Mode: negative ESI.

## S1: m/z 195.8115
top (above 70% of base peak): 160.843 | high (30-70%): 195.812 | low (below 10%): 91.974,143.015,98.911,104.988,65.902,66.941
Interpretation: Reads as inorganic or metal-containing ion. Estimated probability 0.65. It comes off at 407 s. Energy setting: 53.

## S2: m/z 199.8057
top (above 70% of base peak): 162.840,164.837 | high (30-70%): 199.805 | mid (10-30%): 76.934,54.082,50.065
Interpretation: Reads as inorganic or metal-containing ion. Estimated probability 0.65. It comes off at 407 s. Energy setting: 53.

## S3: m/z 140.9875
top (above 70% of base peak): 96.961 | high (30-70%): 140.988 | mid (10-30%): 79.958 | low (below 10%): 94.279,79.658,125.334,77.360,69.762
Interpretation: Reads as inorganic or metal-containing ion. Estimated probability 0.80. It comes off at 408 s. Energy setting: 53.

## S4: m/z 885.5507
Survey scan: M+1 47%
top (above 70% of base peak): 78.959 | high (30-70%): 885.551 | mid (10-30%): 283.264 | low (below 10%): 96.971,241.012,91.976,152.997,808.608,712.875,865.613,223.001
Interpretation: Likely the lipid PI 38:4 (C47H83O13P, [M-H]-). Estimated probability 0.82. It comes off at 411 s. Energy setting: 53.
Peak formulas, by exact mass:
  m/z 885.551 C47H82O13P- precursor
  m/z 241.012 C6H10O8P-
  m/z 96.971 H2O4P-
  m/z 78.959 O3P-

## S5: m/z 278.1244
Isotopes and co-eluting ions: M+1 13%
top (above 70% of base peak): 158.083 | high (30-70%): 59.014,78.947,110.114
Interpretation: Tentative composition C11H20NO7-. Estimated probability 0.83. It comes off at 411 s. Energy setting: 53.
Possible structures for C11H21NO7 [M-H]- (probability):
  COC(=O)CCCNC1C(O)OC(CO)C(O)C1O (0.11)
  O=CCOCCCNC1C(O)OC(CO)C(O)C1O (0.06)
  something else (0.83)
Peak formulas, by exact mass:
  m/z 158.083 C7H12NO3-
  m/z 59.014 C2H3O2-

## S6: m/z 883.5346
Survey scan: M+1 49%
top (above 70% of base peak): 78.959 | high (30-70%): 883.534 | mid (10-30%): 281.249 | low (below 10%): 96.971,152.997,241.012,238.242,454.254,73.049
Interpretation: Tentatively the lipid PI 38:5 (C47H81O13P, [M-H]-). Estimated probability 0.66. It comes off at 414 s. Energy setting: 53.
Peak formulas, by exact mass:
  m/z 883.534 C47H80O13P- precursor
  m/z 281.249 C18H33O2-
  m/z 152.997 C3H6O5P-
  m/z 96.971 H2O4P-
  m/z 78.959 O3P-

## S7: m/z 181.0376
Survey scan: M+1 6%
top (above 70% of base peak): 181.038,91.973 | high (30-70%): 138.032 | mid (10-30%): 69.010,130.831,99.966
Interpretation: Reads as inorganic or metal-containing ion. Estimated probability 0.65. It comes off at 414 s. Energy setting: 53.

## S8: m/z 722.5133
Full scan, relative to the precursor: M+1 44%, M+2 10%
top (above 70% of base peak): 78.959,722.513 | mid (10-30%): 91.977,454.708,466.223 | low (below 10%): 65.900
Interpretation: Tentative formulas, best first: C41H73NO7P- (40% of fragment height). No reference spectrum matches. It comes off at 415 s. Energy setting: 53.

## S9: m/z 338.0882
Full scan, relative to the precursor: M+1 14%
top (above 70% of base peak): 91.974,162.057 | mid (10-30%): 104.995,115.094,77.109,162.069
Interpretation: Tentative composition C15H16NO8-. This scan alone may not settle the call. It comes off at 418 s. Energy setting: 53.

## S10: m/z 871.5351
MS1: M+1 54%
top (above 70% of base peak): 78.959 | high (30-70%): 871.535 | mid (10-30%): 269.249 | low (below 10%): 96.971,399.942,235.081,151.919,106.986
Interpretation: Ion C46H80O13P-, likely [M-H]- of C46H81O13P; structure open. Estimated probability 0.71. It comes off at 418 s. Energy setting: 53.
Peak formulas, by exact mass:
  m/z 871.535 C46H80O13P- precursor
  m/z 269.249 C17H33O2-
  m/z 96.971 H2O4P-
  m/z 78.959 O3P-

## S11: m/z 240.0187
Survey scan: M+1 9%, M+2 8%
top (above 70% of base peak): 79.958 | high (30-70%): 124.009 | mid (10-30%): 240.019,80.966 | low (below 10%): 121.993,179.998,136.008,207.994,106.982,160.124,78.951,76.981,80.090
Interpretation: Tentative composition C6H10NO7S-. Estimated probability 0.50. It comes off at 421 s. Energy setting: 53.
Possible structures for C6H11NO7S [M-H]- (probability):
  COC(=O)C(O)C(=O)NCCS(=O)(=O)O (in silico) (0.14)
  something else (0.86)
Peak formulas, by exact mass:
  m/z 240.019 C6H10NO7S- precursor
  m/z 207.994 C5H6NO6S-
  m/z 179.998 C4H6NO5S-
  m/z 136.008 C3H6NO3S-
  m/z 124.009 C2H6NO3S-
  m/z 121.993 C2H4NO3S-
  m/z 106.982 C2H3O3S-
  m/z 80.966 HO3S-

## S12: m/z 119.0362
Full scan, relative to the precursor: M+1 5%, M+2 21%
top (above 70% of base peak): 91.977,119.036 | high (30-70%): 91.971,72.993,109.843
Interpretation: Tentative composition C5H3N4-. Some main peaks are unassigned, so the spectrum may be mixed. It comes off at 421 s. Energy setting: 53.

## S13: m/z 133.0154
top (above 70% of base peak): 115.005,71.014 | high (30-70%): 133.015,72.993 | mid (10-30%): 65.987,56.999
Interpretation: Neutral losses: H2O to 115.005. No formula scored well. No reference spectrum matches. The spectrum may be mixed. It comes off at 425 s. Energy setting: 53.

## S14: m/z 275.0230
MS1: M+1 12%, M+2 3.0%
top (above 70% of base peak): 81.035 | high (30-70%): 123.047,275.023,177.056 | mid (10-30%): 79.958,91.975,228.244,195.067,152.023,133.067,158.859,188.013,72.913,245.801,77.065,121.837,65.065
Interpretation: Neutral losses: SO3 to 195.067. No formula scored well. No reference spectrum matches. It comes off at 431 s. Energy setting: 53.

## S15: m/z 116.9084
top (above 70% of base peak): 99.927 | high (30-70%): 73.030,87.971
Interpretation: Reads as inorganic or metal-containing ion. This scan alone may not settle the call. Estimated probability 0.78. The spectrum may be mixed. It comes off at 431 s. Energy setting: 53.

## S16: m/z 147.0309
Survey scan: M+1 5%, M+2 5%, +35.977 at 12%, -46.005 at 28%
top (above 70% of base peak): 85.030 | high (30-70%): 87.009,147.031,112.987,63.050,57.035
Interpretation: Tentative composition C6H3N4O-. This scan alone may not settle the call. Some main peaks are unassigned, so the spectrum may be mixed. It comes off at 431 s. Energy setting: 53.

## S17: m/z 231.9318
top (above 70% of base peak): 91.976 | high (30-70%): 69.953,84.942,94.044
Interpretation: Reads as inorganic or metal-containing ion. Estimated probability 0.65. It comes off at 431 s. Energy setting: 53.

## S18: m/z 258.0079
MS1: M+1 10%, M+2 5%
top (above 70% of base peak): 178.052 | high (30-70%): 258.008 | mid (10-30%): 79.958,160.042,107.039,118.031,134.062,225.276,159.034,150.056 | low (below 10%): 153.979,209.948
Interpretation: Tentative composition C9H8NO6S-. Estimated probability 0.76. It comes off at 434 s. Energy setting: 53.
Peak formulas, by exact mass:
  m/z 258.008 C9H8NO6S- precursor
  m/z 178.052 C9H8NO3-
  m/z 150.056 C8H8NO2-
  m/z 134.062 C8H8NO-
  m/z 107.039 C6H5NO-•

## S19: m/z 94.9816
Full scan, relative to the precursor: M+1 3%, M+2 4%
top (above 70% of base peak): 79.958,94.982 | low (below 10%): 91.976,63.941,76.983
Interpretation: Reads as inorganic or metal-containing ion. Estimated probability 0.65. It comes off at 438 s. Energy setting: 53.

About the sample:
Source: Rattus norvegicus
MS platform: Thermo Q Exactive Orbitrap
Sample metadata: material: serum; treatment: vehicle (saline); time: 3 weeks treatment; health: chronic social isolation (depression model); group: Chronic social isolation; chromatography: HILIC; SeQuant ZIC-HILIC (150 x 2.1mm,5um)
Study: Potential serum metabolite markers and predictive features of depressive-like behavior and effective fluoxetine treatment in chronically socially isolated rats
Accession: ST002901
